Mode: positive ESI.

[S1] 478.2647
high, > 20 %: [99.0441 [C5H7O2+] 111.0441 [C6H7O2+] 129.0547 153.0911 [C9H13O2+] 155.0703 [C8H11O3+] 433.2070 [C20H33O10+] 478.2653 [C22H40NO10+ (precursor)]]
mid, 5–20 %: [101.0598 [C5H9O2+] 109.1013 [C8H13+] 147.0653]
Call: C22H40NO10+; most likely C22H36O10 as [M+NH4]+. No structure assigned. This scan alone may not settle the call. Confidence 0.78. RT 455 s.

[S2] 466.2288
high, > 20 %: [87.0442 [C4H7O2+] 99.0441 [C5H7O2+] 111.0441 [C6H7O2+] 129.0547 145.0496 [C6H9O4+] 155.0704 [C8H11O3+] 173.0810 [C8H13O4+] 217.1072 [C10H17O5+] 259.1177 [C12H19O6+] 345.1547 [C16H25O8+]]
Call: [M+NH4]+ of C20H32O11; a weak lead is CC(O)CC(=O)OC(C)CC(=O)OC(C)CC(=O)OC(C)CC(=O)OC(C)CC(=O)O or something close to it. Confidence 0.51. RT 440 s.
Structure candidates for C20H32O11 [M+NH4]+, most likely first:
  CC(O)CC(=O)OC(C)CC(=O)OC(C)CC(=O)OC(C)CC(=O)OC(C)CC(=O)O (0.27)
  other (0.73)

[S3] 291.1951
high, > 20 %: [89.0598 101.0597 [C5H9O2+] 111.0441 [C6H7O2+] 129.0546 147.0652 155.0704 [C8H11O3+] 163.1329 [C8H19O3+] 173.0810 291.1956 [C18H27O3+ (precursor)]]
mid, 5–20 %: [107.0703 [C4H11O3+]]
Call: Composition C18H27O3+; not identified further. Confidence 0.99. RT 458 s.

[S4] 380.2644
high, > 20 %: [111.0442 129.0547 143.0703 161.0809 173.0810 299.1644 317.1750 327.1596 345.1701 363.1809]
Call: Composition C18H38NO7+; not identified further. This scan alone may not settle the call. Much of the strong signal is not assigned to this ion. RT 443 s.

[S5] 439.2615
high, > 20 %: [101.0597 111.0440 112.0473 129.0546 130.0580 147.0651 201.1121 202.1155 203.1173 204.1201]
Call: Fragments with one fitting formula: 111.0440 C6H7O2+, 101.0597 C5H9O2+. RT 447 s.

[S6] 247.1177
high, > 20 %: [101.0598 [C5H9O2+] 111.0441 [C6H7O2+] 124.0870]
mid, 5–20 %: [83.0493 [C5H7O+] 129.0546 147.0652 229.1229]
low, ≤ 5 %: [159.1171 187.1116 201.1272]
Call: Best ion formula, uncertain: C11H19O6+. Confidence 0.67. RT 427 s.

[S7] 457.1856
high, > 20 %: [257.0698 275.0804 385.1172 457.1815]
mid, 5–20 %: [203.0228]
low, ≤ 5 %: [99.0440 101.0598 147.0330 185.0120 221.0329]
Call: Fragments with one fitting formula: 101.0598 C5H9O2+, 99.0440 C5H7O2+. RT 452 s.

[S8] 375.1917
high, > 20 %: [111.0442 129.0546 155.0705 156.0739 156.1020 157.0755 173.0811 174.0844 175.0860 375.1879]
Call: Fragments with one fitting formula: 173.0811 C8H13O4+, 156.1020 C8H14NO2+, 155.0705 C8H11O3+, 111.0442 C6H7O2+. RT 406 s.

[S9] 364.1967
high, > 20 %: [101.0597 [C5H9O2+] 111.0441 [C6H7O2+] 129.0546 147.0652 201.1122 [C10H17O4+]]
mid, 5–20 %: [183.1017 [C10H15O3+] 329.1610]
low, ≤ 5 %: [83.0493 [C5H7O+]]
Call: [M+NH4]+ of C16H26O8; a weak lead is 6-[4-(5-carboxypentanoyloxy)butoxy]-6-oxohexanoic acid, O=C(O)CCCCC(=O)OCCCCOC(=O)CCCCC(=O)O or something close to it. Confidence 0.51. RT 444 s.
Structure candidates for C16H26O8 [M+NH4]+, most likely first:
  6-[4-(5-carboxypentanoyloxy)butoxy]-6-oxohexanoic acid, O=C(O)CCCCC(=O)OCCCCOC(=O)CCCCC(=O)O (0.41)
  6-[3-(5-carboxypentanoyloxy)butoxy]-6-oxohexanoic acid, CC(CCOC(=O)CCCCC(=O)O)OC(=O)CCCCC(=O)O (0.15)
  other (0.44)

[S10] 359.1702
high, > 20 %: [111.0441 [C6H7O2+] 155.0704 [C8H11O3+] 187.0966 [C9H15O4+]]
mid, 5–20 %: [83.0493 [C5H7O+] 109.0651 [C7H9O+] 116.0706 127.0755 [C7H11O2+] 129.0548 141.0909 [C8H13O2+] 341.1761]
Call: Best ion formula, uncertain: C17H27O8+. Confidence 0.84. RT 428 s.

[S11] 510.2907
high, > 20 %: [111.0441 [C6H7O2+] 129.0547 155.0704 [C8H11O3+] 173.0810 [C8H13O4+] 174.0844 175.0860 215.1278 [C11H19O4+] 275.1127 [C12H19O7+] 329.1596 347.1603]
Call: Best ion formula, uncertain: C23H44NO11+. Confidence 0.56. RT 437 s.

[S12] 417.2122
high, > 20 %: [145.0496 [C6H9O4+] 199.0965 [C10H15O4+]]
mid, 5–20 %: [85.0285 [C4H5O2+] 101.0598 [C5H9O2+] 111.0441 [C6H7O2+] 127.0390 [C6H7O3+] 129.0546 217.1072 [C10H17O5+] 309.1328]
low, ≤ 5 %: [147.0652]
Call: Best ion formula, uncertain: C20H33O9+. Confidence 0.89. RT 438 s.

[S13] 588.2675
high, > 20 %: [101.0598 [C5H9O2+] 111.0441 [C6H7O2+] 129.0546 147.0652 201.1122 [C10H17O4+] 329.1598 [C16H25O7+] 401.2172 [C20H33O8+]]
mid, 5–20 %: [183.1017 [C10H15O3+] 347.1702 [C16H27O8+]]
low, ≤ 5 %: [83.0494 [C5H7O+]]
Call: Best ion formula, uncertain: C24H46NO13S+. Confidence 0.58. RT 458 s.

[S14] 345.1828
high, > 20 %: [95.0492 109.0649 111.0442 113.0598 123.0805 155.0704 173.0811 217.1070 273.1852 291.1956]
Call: Fragments with one fitting formula: 173.0811 C8H13O4+, 155.0704 C8H11O3+, 123.0805 C8H11O+, 113.0598 C6H9O2+, 111.0442 C6H7O2+, 109.0649 C7H9O+, 95.0492 C6H7O+. RT 433 s.

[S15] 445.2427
high, > 20 %: [111.0441 [C6H7O2+] 155.0704 [C8H11O3+] 173.0810 [C8H13O4+] 373.1859 [C18H29O8+]]
mid, 5–20 %: [83.0492 [C5H7O+] 101.0599 [C5H9O2+] 129.0547 147.0654 201.1121 [C10H17O4+] 227.1276 [C12H19O4+]]
Call: Best ion formula, uncertain: C22H37O9+. The call may need more than this one scan. Confidence 0.57. RT 454 s.

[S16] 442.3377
high, > 20 %: [89.0598 [C4H9O2+] 99.0441 [C5H7O2+] 117.0910 [C6H13O2+] 133.0860 [C6H13O3+] 175.1330 [C9H19O3+]]
mid, 5–20 %: [87.0442 [C4H7O2+] 99.0805 [C6H11O+] 115.0754 [C6H11O2+] 233.1749 [C12H25O4+] 425.3111 [C21H45O8+]]
Call: [M+NH4]+ of C21H44O8; a weak lead is PPG (7), CC(O)COC(C)COC(C)COC(C)COC(C)COC(C)COC(C)CO or something close to it. Confidence 0.56. RT 431 s.

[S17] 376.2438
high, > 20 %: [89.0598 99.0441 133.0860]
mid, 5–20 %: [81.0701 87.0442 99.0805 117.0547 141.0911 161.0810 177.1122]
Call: Tentative formulas, best first: C17H34N3O6+ 0.15. Fragments with one fitting formula: 161.0810 C7H13O4+, 141.0911 C8H13O2+, 133.0860 C6H13O3+, 117.0547 C5H9O3+, 99.0805 C6H11O+, 99.0441 C5H7O2+, 89.0598 C4H9O2+, 87.0442 C4H7O2+, 81.0701 C6H9+. Often a marker: 133.0860 (polyethylene glycol unit), 89.0598 (polyethylene glycol unit); isomers are possible. RT 419 s.

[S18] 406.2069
high, > 20 %: [155.0703 [C8H11O3+] 173.0809 [C8H13O4+] 389.1807 [C18H29O9+]]
mid, 5–20 %: [83.0493 [C5H7O+] 111.0440 [C6H7O2+] 217.1071 [C10H17O5+] 345.1546 [C16H25O8+]]
low, ≤ 5 %: [127.0753 129.0546 261.1332 [C12H21O6+]]
Call: [M+NH4]+ of C18H28O9; best candidate, uncertain: 1,4,7,14,17-pentaoxacyclotricosane-8,13,18,23-tetrone, O=C1CCCCC(=O)OCCOC(=O)CCCCC(=O)OCCOCCO1. Class: Carboxylic acids and derivatives. Confidence 0.64. RT 457 s.
Structure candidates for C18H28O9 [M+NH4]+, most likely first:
  1,4,7,14,17-pentaoxacyclotricosane-8,13,18,23-tetrone, O=C1CCCCC(=O)OCCOC(=O)CCCCC(=O)OCCOCCO1 (0.64)
  other (0.36)

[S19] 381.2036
high, > 20 %: [81.0701 [C6H9+] 109.0649 [C7H9O+] 123.0805 [C8H11O+] 273.1852 [C18H25O2+] 291.1957 [C18H27O3+]]
mid, 5–20 %: [95.0492 [C6H7O+] 145.1013 [C11H13+] 149.0963 [C10H13O+] 327.1722 345.1818]
Call: Best ion formula, uncertain: C22H30NaO4+. Another ion of the same compound would help confirm this. Confidence 0.89. RT 416 s.

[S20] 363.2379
high, > 20 %: [81.0701 [C6H9+] 109.0650 [C7H9O+] 111.0441 [C6H7O2+] 129.0546 147.0653 201.1118 [C10H17O4+] 273.1865 291.1957 [C18H27O3+] 345.1702 346.1596]
Call: C18H35O7+; most likely C18H34O7 as [M+H]+. No structure assigned. This scan alone may not settle the call. Confidence 0.77. RT 407 s.

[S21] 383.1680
high, > 20 %: [81.0701 [C6H9+] 273.1850 291.1956 383.1677 [C17H28NaO8+ (precursor)]]
mid, 5–20 %: [109.0648 [C7H9O+] 121.1012 [C9H13+] 123.0804 [C8H11O+] 223.1328 [C13H19O3+] 329.1697 347.1807]
Call: C17H28NaO8+; most likely C17H28O8 as [M+Na]+. No structure assigned. Class: Carboxylic acids and derivatives. Another ion of the same compound would help confirm this. Confidence 0.91. RT 436 s.

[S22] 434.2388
high, > 20 %: [145.0496 [C6H9O4+] 199.0965 [C10H15O4+] 217.1072 [C10H17O5+]]
mid, 5–20 %: [99.0441 [C5H7O2+] 101.0598 [C5H9O2+] 111.0441 [C6H7O2+] 129.0546 201.1122 [C10H17O4+] 309.1334 345.1546 [C16H25O8+]]
Call: C20H36NO9+; most likely C20H32O9 as [M+NH4]+. No structure assigned. Confidence 0.87. RT 441 s.

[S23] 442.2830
high, > 20 %: [89.0598 [C4H9O2+] 99.0441 [C5H7O2+] 117.0910 [C6H13O2+] 133.0860 [C6H13O3+] 175.1330 [C9H19O3+]]
mid, 5–20 %: [87.0442 [C4H7O2+] 99.0805 [C6H11O+] 115.0754 [C6H11O2+] 233.1748 [C12H25O4+] 425.3107]
Call: Best ion formula, uncertain: C20H44NO7S+. Another ion of the same compound would help confirm this. Confidence 0.66. RT 429 s.

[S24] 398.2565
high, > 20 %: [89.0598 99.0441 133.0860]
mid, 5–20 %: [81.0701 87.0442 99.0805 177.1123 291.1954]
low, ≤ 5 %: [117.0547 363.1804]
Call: Fragments with one fitting formula: 133.0860 C6H13O3+, 99.0805 C6H11O+, 99.0441 C5H7O2+, 89.0598 C4H9O2+, 87.0442 C4H7O2+, 81.0701 C6H9+. Often a marker: 133.0860 (polyethylene glycol unit), 89.0598 (polyethylene glycol unit); isomers are possible. RT 426 s.

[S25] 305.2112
high, > 20 %: [111.0440 [C6H7O2+] 145.1012 [C11H13+] 215.1272 269.0922 273.1850 [C18H25O2+] 287.1021 305.2105 [C19H29O3+ (precursor)]]
mid, 5–20 %: [119.0856 [C9H11+] 202.1155 287.1638]
Call: Best ion formula, uncertain: C19H29O3+. Confidence 0.81. RT 457 s.
Structure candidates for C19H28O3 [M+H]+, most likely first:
  CC12CC(O)C3C(CC=C4CC(O)CCC43C)C1CCC2=O (0.13)
  4,5-Epoxy-17beta-hydroxy-5-androstan-3-one, CC12CCC3C(CCC45OC4C(=O)CCC35C)C1CCC2O (0.09)
  3beta-hydroxy-5alpha,6alpha-epoxyandrostane-17-one, CC12CCC3C(CC4OC45CC(O)CCC35C)C1CCC2=O (0.04)
  other (0.74)

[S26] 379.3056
high, > 20 %: [101.0597 [C5H9O2+] 111.0441 [C6H7O2+] 112.0474 129.0546 130.0581 145.1224 [C8H17O2+] 147.0652 148.0686 215.1277 216.1314]
Call: Best ion formula, uncertain: C20H43O6+. The call may need more than this one scan. Confidence 0.58. RT 436 s.

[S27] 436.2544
high, > 20 %: [83.0494 [C5H7O+] 101.0598 [C5H9O2+] 111.0440 [C6H7O2+]]
mid, 5–20 %: [129.0546 201.1122 [C10H17O4+]]
Call: [M+NH4]+ of C20H34O9; probably (AA-BD)2 linear, O=C(O)CCCCC(=O)OCCCCOC(=O)CCCCC(=O)OCCCCO or a near isomer. Confidence 0.76. RT 445 s.
Structure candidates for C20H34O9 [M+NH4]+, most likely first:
  (AA-BD)2 linear, O=C(O)CCCCC(=O)OCCCCOC(=O)CCCCC(=O)OCCCCO (0.45)
  O=C(O)CCCCC(=O)OCCCCOCCCCOC(=O)CCCCC(=O)O (in silico) (0.03)
  other (0.52)

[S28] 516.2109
high, > 20 %: [111.0441 [C6H7O2+] 129.0546 147.0652 201.1121 [C10H17O4+] 329.1596 [C16H25O7+]]
mid, 5–20 %: [101.0597 [C5H9O2+] 183.1017 [C10H15O3+] 347.1704 [C16H27O8+] 401.2172]
low, ≤ 5 %: [419.2278 [C20H35O9+]]
Call: C20H38NO12S+; most likely C20H34O12S as [M+NH4]+. No structure assigned. Confidence 0.78. RT 414 s.

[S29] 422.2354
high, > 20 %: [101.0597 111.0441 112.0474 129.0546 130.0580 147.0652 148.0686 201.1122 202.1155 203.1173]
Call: Fragments with one fitting formula: 111.0441 C6H7O2+, 101.0597 C5H9O2+. RT 448 s.

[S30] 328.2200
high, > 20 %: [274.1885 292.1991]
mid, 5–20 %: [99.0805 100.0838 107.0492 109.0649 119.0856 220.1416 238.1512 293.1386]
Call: Composition C18H31O5+; not identified further. What was isolated is the M+1 isotope of that ion. RT 405 s.

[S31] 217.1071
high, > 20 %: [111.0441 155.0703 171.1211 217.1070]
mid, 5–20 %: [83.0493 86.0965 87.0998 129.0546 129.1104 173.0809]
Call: Fragments with one fitting formula: 173.0809 C8H13O4+, 155.0703 C8H11O3+, 111.0441 C6H7O2+, 86.0965 C5H12N+, 83.0493 C5H7O+. Often a marker: 86.0965 (leucine or isoleucine immonium); isomers are possible. RT 423 s.

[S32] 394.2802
high, > 20 %: [83.0493 [C5H7O+] 123.0805 [C8H11O+] 127.0754 [C7H11O2+] 143.0704 [C7H11O3+] 145.0860 [C7H13O3+] 149.0963 [C10H13O+] 161.0812 [C7H13O4+] 291.1957 [C18H27O3+] 305.2112 [C19H29O3+]]
mid, 5–20 %: [273.1854]
Call: Best ion formula, uncertain: C19H40NO7+. Another ion of the same compound would help confirm this. Confidence 0.72. RT 408 s.

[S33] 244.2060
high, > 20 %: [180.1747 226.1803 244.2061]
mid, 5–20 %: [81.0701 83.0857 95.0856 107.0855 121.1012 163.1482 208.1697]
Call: Best ion formula, uncertain: C17H26N+. This scan alone may not settle the call. RT 443 s.

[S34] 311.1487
high, > 20 %: [101.0598 [C5H9O2+] 111.0441 [C6H7O2+] 129.0546 147.0652 201.1122 [C10H17O4+]]
mid, 5–20 %: [83.0493 [C5H7O+] 175.0754 [C11H11O2+] 183.1017 [C10H15O3+] 221.0810 [C12H13O4+]]
low, ≤ 5 %: [147.0802]
Call: C16H23O6+; most likely C16H22O6 as [M+H]+. No structure assigned. This scan alone may not settle the call. Confidence 0.87. RT 448 s.
Structure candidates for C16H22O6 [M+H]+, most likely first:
  COC(=O)CCc1oc(CCCC(C)=O)c(C)c1C(=O)OC (0.12)
  trimethyl 6,7-dimethylidenecyclooctane-1,1,4-tricarboxylate, C=C1CC(C(=O)OC)CCC(C(=O)OC)(C(=O)OC)CC1=C (0.03)
  other (0.85)

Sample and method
Source given for the study: environmental samples
MS platform: Q Exactive
Study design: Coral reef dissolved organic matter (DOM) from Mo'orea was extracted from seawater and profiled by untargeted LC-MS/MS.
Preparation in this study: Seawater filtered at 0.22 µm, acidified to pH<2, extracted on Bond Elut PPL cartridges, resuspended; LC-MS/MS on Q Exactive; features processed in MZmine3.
Setting: coral reef, Mo'orea
Method: Q Exactive LC-MS/MS, PPL extract
Material: seawater DOM (PPL extract)
Data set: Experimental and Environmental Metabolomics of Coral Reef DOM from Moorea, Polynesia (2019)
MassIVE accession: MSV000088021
